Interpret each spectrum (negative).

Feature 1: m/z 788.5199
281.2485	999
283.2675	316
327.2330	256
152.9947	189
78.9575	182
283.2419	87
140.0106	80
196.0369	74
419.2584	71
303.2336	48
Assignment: Likely formula C45H76NO8P ([M-H]-, ion C45H75NO8P-). Likely class: Glycerophospholipids. Confidence 0.72. Retention 193 s. Energy setting: 32.5.
Peaks:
- 419.2584: C28H35O3-
- 327.2330: C22H31O2-
- 283.2419: C21H31-
- 281.2485: C18H33O2-
- 196.0369: C5H11NO5P-
- 152.9947: C3H6O5P-

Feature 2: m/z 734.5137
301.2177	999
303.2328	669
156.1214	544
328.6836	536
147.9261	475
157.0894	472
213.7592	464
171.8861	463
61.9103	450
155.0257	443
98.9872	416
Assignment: Ion formula probably C42H73NO7P-. Another ion of the same compound would help confirm this. Confidence 0.60. Retention 196 s. Energy setting: 32.5.
Peaks:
- 303.2328: C20H31O2-
- 301.2177: C20H29O2-
- 157.0894: C11H11N-•

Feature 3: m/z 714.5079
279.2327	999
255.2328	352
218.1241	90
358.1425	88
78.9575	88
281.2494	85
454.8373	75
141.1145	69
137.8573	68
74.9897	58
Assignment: Likely formula C39H74NO8P ([M-H]-, ion C39H73NO8P-). Likely class: Glycerophospholipids. Confidence 0.96. Retention 197 s. Energy setting: 32.5.
Peaks:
- 358.1425: C16H25NO6P-
- 279.2327: C18H31O2-
- 255.2328: C16H31O2-

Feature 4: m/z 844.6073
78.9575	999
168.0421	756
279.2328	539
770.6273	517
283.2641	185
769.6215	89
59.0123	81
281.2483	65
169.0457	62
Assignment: Ion formula probably C46H87NO10P-. The spectrum may be mixed. Retention 201 s. Energy setting: 32.5.

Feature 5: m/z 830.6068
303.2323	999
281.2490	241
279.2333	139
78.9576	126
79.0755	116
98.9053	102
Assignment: Tentatively the lipid PE O-44:7 (C49H86NO7P, [M-H]-). Confidence 0.54. Retention 209 s. Energy setting: 32.5.
Peaks:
- 303.2323: C20H31O2-
- 281.2490: C18H33O2-
- 279.2333: C18H31O2-

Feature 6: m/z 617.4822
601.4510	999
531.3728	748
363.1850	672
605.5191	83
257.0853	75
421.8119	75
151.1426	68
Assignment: Tentative formulas, best first: C35H69O6S- 0.25. Retention 209 s. Energy setting: 32.5.

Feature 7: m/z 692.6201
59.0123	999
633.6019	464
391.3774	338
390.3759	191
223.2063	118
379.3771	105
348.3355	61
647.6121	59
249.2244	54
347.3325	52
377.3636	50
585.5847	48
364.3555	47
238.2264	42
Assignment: Ion formula probably C43H82NO5-. Retention 213 s. Energy setting: 32.5.

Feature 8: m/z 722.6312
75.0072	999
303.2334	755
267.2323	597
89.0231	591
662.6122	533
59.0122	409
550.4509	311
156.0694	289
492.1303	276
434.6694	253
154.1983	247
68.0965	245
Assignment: Ion formula probably C44H84NO6-. Another ion of the same compound would help confirm this. Retention 214 s. Energy setting: 32.5.

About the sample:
Species: Homo sapiens
Instrument: Thermo Q Exactive Orbitrap
Preparation in this study: 10 uL whole blood extracted with 90 uL cold methanol, vortexed, centrifuged. Reversed-phase C18 (Kinetex), Q Exactive Orbitrap, positive and negative modes, full MS 125-1500 m/z, top 10 data-dependent MS2.
Clinical group: maple syrup urine disease
Material: whole blood
Method: reversed-phase C18, negative mode
Extract: methanol
This injection: sample source: Whole blood
Dataset: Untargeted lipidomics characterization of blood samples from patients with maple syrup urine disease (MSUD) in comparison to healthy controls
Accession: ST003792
